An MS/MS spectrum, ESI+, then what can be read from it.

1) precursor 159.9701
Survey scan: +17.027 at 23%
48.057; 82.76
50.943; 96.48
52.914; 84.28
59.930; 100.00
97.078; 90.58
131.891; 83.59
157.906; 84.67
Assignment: Reads as inorganic or metal-containing ion. Confidence 0.65. Retention 10.7 min. Collision energy 35.

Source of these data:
Organism or sample type: Homo sapiens
MS platform: Thermo Orbitrap Fusion Lumos Tribrid
Material: bone marrow serum
Method: HILIC positive
Clinical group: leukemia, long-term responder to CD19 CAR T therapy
Time: day 28 after CAR T infusion
Treatment: CD19 CAR T cell therapy
This injection: sample source: Bone marrow serum
Dataset: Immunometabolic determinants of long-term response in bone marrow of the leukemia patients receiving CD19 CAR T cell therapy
